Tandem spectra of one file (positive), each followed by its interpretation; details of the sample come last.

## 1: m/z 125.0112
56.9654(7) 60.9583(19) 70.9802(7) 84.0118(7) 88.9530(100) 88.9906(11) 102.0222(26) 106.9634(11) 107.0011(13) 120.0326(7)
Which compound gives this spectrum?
Neutral losses: H2O to 107.0011, 2 H2O to 88.9906. Eluted at 89 s.

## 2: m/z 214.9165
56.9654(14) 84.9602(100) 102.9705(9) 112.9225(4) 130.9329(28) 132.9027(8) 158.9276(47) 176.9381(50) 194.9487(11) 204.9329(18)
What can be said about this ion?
Reads as inorganic or metal-containing ion. Eluted at 90 s.

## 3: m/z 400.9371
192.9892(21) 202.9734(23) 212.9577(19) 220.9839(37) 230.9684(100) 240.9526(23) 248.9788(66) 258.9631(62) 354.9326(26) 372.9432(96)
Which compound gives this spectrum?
Reads as inorganic or metal-containing ion. Eluted at 93 s.

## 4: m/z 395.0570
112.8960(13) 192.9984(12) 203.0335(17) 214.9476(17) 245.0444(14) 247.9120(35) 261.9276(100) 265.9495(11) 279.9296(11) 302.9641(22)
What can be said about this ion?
Reads as inorganic or metal-containing ion. Eluted at 115 s.

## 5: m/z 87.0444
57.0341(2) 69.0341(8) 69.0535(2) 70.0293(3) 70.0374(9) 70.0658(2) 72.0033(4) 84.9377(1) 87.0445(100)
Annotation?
Neutral losses: H2O to 69.0341, CH2O to 57.0341. By mass alone: 69.0341 C4H5O+, 57.0341 C3H5O+. Eluted at 118 s.

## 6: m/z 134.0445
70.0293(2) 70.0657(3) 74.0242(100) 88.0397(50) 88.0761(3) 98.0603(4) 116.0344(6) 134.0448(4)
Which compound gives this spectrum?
Tentatively Aspartic acid, NC(CC(=O)O)C(=O)O (C4H7NO4, [M+H]+). Eluted at 119 s.
Annotated peaks: 74.0242 C2H4NO2+; 88.0397 C3H6NO2+; 116.0344 C4H6NO3+; 134.0448 precursor
Possible structures for C4H7NO4 [M+H]+ (probability): Aspartic acid, NC(CC(=O)O)C(=O)O, p=0.63; other, p=0.37

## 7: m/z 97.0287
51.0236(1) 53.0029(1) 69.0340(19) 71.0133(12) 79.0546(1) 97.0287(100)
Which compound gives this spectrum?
Ion C5H5O2+, likely [M+H]+ of C5H4O2; structure open. Eluted at 127 s.
Annotated peaks: 51.0236 C4H3+; 53.0029 C3HO+; 69.0340 C4H5O+; 71.0133 C3H3O2+; 97.0287 precursor
Possible structures for C5H4O2 [M+H]+ (probability): 4-Pyrone, O=c1ccocc1, p=0.25; 2,5-dioxabicyclo[4.1.0]hepta-1(6),3-diene, C1=COC2=C(C2)O1, p=0.05; other, p=0.70

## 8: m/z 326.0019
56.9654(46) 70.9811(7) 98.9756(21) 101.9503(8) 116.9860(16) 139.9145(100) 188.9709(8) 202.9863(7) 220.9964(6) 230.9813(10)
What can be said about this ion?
Reads as inorganic or metal-containing ion. Eluted at 147 s.

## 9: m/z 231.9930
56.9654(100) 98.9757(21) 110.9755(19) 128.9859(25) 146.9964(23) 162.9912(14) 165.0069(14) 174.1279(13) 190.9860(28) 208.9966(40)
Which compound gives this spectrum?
Unassigned. Eluted at 149 s.

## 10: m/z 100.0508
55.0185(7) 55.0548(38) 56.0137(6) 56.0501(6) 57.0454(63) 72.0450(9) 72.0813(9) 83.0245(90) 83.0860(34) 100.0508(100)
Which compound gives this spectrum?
Ion formula probably C3H6N3O+. Eluted at 155 s.
Annotated peaks: 56.0137 C2H2NO+; 57.0454 C2H5N2+; 83.0245 C3H3N2O+; 100.0508 precursor

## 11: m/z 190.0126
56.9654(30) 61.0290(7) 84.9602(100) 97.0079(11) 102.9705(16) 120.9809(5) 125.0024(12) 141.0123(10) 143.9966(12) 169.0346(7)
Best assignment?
Reads as calcium adduct ion (CaC3H8N3O4+). Eluted at 157 s.

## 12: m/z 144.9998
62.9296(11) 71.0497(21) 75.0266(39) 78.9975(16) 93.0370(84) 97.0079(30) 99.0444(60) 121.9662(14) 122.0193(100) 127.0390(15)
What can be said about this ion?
No confident match or formula. Eluted at 243 s.

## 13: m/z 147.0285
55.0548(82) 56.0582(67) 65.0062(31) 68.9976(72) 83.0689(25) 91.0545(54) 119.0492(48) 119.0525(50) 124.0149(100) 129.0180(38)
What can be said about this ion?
Ion formula probably C5H7O5+. Possibly formed in the source. Much of the strong signal is not assigned to this ion. Eluted at 247 s.

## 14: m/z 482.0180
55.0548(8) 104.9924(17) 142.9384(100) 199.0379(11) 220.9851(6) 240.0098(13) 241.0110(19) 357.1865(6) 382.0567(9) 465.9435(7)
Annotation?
By mass alone: 55.0548 C4H7+. Eluted at 252 s.

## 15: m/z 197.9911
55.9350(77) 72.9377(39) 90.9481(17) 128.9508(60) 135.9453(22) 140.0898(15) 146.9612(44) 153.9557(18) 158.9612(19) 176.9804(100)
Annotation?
Reads as inorganic or metal-containing ion. Eluted at 260 s.

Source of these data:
Organism: Arabidopsis thaliana
MS platform: Q Exactive
Sample: extract: methanol-water (1:1); time: 1 h after wounding; method: C18 reverse phase, positive ESI, Q Exactive; treatment: wounding; material: leaves; genotype: wild type (Col); setting: ambient light
Dataset: Athaliana WT mutant 0-6h positive mode
